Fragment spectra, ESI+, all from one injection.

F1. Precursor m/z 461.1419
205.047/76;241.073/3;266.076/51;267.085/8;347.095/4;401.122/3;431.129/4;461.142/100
Likely formula C21H26O10 ([M+Na]+, ion C21H26NaO10+). Retention 240 s.
Chance of each structure for C21H26O10 [M+Na]+: COc1cc(C(=O)C(CO)Oc2c(OC)cc(C(O)C(O)CO)cc2OC)ccc1O (in silico): 23% | not listed: 77%
Fragment ions: m/z 205.047 C9H10NaO4+ | m/z 266.076 C11H15NaO6+• | m/z 347.095 C12H20NaO10+ | m/z 401.122 C19H22NaO8+ (C2H4O2 lost) | m/z 431.129 C20H24NaO9+ (CH2O lost) | m/z 461.142 C21H26NaO10+ precursor

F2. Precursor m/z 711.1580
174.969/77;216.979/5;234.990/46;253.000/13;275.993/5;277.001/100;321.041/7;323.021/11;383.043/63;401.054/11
Tentative composition C34H31O17+. This scan alone may not settle the call. Much of the strong signal is not assigned to this ion. Retention 230 s.

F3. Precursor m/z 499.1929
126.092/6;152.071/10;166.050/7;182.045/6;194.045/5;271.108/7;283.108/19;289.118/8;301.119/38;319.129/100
Likely formula C22H30N2O11 ([M+H]+, ion C22H31N2O11+). Retention 232 s.
Fragment ions: m/z 126.092 C7H12NO+ | m/z 152.071 C8H10NO2+ | m/z 166.050 C8H8NO3+ | m/z 182.045 C8H8NO4+ | m/z 194.045 C9H8NO4+ | m/z 271.108 C15H15N2O3+ | m/z 289.118 C15H17N2O4+ | m/z 301.119 C16H17N2O4+ | m/z 319.129 C16H19N2O5+

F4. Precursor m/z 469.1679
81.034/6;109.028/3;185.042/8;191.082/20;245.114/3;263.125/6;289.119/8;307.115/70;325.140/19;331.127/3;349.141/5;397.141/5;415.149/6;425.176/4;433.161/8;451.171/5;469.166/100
Tentative composition C20H30NaO11+. Retention 262 s.
Fragment ions: m/z 81.034 C5H5O+ | m/z 109.028 C6H5O2+ | m/z 185.042 C6H10NaO5+ | m/z 245.114 C13H18NaO3+ | m/z 263.125 C13H20NaO4+ | m/z 307.115 C14H20NaO6+ | m/z 469.166 C20H30NaO11+ precursor

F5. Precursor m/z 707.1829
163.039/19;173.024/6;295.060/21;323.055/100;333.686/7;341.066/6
[M+H]+ of C32H34O18; a weak lead is O=C(C=Cc1cc(O)c2c(c1)C(C(=O)OC1CC(O)(C(=O)O)CC(O)C1O)C(c1ccc(O)c(O)c1)O2)OC1CC(O)(C(=O)O)CC(O)C1O or something close to it. Retention 251 s.
Chance of each structure for C32H34O18 [M+H]+: O=C(C=Cc1ccc(O)c2c1C(C(=O)OC1CC(O)(C(=O)O)CC(O)C1O)C(c1ccc(O)c(O)c1)O2)OC1CC(O)(C(=O)O)CC(O)C1O: 8% | O=C(C=Cc1cc(O)c2c(c1)C(c1ccc(O)c(O)c1)C(C(=O)OC1CC(O)(C(=O)O)CC(O)C1O)O2)OC1CC(O)(C(=O)O)CC(O)C1O: 5% | O=C(C=Cc1cc(O)c2c(c1)C(C(=O)OC1CC(O)(C(=O)O)CC(O)C1O)C(c1ccc(O)c(O)c1)O2)OC1CC(O)(C(=O)O)CC(O)C1O: 4% | not listed: 83%
Fragment ions: m/z 163.039 C9H7O3+ | m/z 295.060 C17H11O5+ | m/z 323.055 C18H11O6+ | m/z 341.066 C18H13O7+

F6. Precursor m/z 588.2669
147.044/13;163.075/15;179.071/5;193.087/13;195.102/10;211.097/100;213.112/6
[M+NH4]+ of C27H38O13; a weak lead is COc1cc(C(O)C(CO)Oc2c(OC)cc(CCCO)cc2OC)ccc1OC1OC(CO)C(O)C(O)C1O or something close to it. Likely class: Lignan glycosides. Retention 258 s.
Fragment ions: m/z 147.044 C9H7O2+ | m/z 163.075 C10H11O2+ | m/z 179.071 C10H11O3+ | m/z 193.087 C11H13O3+ | m/z 195.102 C11H15O3+ | m/z 211.097 C11H15O4+ | m/z 213.112 C11H17O4+

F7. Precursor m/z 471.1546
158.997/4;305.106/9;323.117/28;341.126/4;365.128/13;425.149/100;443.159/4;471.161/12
Ranked ion formulas (unconfirmed): C19H27N4O8S+ (score 0.15, explains 86%). Mass differences fit CH2O2 to 425.149. Retention 235 s.

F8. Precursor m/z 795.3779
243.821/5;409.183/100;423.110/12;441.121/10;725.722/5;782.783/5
Tentative composition C38H60NaO16+. Retention 237 s.
Fragment ions: m/z 409.183 C19H30NaO8+ | m/z 441.121 C14H26NaO14+

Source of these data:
Source: Hypericum kalmianum
Instrument: Orbitrap Fusion
Material: leaf
Setting: botanical garden, adult live plants
Dataset: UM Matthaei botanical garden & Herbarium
Keywords: Plant peptides
